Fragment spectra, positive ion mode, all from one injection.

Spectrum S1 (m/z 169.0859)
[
> 81.070 <38%> "C6H9+ (C3H4O3 lost)"
> 109.065 <100%> "C7H9O+ (C2H4O2 lost)"
> 111.044 <15%> "C6H7O2+ (C3H6O lost)"
> 118.035 <16%>
> 123.080 <42%>
> 128.019 <9%>
> 136.045 <11%>
> 146.030 <52%>
> 164.040 <14%>
> 169.086 <24%> "C9H13O3+ (precursor)"
]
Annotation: Ion C9H13O3+, likely [M+H]+ of C9H12O3; structure open. Observed at 39 s.
Candidates for C9H12O3 [M+H]+, with the chance of each: 3,5-dimethyl-5-(2-oxopropyl)furan-2-one, CC(=O)CC1(C)C=C(C)C(=O)O1, p=0.19; 3-methyl-2-(3-oxobutyl)-2H-furan-5-one, CC(=O)CCC1OC(=O)C=C1C, p=0.08; CC(=O)CCC1=C(C)COC1=O (in silico), p=0.07; CC(=O)CC1OC(=O)C(C)=C1C (in silico), p=0.03; not listed, p=0.63

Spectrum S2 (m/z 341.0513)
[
> 115.037 <100%> "C3H8NaO3+"
> 149.021 <11%>
> 202.078 <16%>
> 212.983 <5%>
> 230.993 <27%>
> 249.004 <22%> "C6H10NaO7S+ (C3H8O3 lost)"
> 341.051 <37%> "C9H18NaO10S+ (precursor)"
]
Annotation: [M+Na]+ of C9H18O10S; a weak lead is O=S(=O)(O)CC1OC(OCC(O)CO)C(O)C(O)C1O or something close to it. Observed at 46 s.
Candidates for C9H18O10S [M+Na]+, with the chance of each: O=S(=O)(O)CC1OC(OCC(O)CO)C(O)C(O)C1O, p=0.62; O=S(=O)(O)CC1OC(OC(CO)CO)C(O)C(O)C1O, p=0.13; not listed, p=0.25

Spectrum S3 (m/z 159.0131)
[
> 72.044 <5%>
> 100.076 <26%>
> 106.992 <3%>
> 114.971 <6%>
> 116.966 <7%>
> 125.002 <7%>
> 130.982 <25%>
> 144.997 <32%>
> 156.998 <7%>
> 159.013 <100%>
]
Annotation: Likely inorganic or metal-containing ion. A better scan would help confirm this. Observed at 51 s.

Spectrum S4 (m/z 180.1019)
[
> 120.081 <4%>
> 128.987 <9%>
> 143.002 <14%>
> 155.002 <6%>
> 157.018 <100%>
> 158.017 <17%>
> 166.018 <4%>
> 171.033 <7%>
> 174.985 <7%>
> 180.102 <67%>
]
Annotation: Tentative composition C10H14NO2+. Much of the strong signal is not assigned to this ion. Observed at 52 s.

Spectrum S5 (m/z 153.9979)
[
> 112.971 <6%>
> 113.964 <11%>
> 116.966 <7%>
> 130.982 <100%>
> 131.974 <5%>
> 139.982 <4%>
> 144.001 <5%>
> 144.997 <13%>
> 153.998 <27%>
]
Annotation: Likely inorganic or metal-containing ion. Observed at 53 s.

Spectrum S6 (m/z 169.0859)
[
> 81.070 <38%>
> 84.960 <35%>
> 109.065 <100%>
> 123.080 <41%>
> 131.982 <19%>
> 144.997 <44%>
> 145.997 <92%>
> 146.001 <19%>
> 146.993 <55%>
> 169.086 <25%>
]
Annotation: The ion is C9H13O3+. Much of the strong signal is not assigned to this ion. Observed at 54 s.

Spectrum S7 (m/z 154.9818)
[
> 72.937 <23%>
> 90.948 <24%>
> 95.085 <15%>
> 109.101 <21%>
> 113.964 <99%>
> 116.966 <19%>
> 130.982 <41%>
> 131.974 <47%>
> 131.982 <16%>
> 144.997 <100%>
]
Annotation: Likely chromium adduct ion: CrC7H5N+. Observed at 55 s.

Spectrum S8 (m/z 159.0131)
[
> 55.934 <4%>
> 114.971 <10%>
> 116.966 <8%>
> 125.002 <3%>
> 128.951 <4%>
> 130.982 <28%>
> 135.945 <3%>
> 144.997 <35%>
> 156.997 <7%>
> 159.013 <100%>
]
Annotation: Likely inorganic or metal-containing ion. Observed at 56 s.

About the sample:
Source given for the study: environmental samples
This injection: material: algae extract; method: laboratory 19; extract: PPL solid-phase extraction
Title: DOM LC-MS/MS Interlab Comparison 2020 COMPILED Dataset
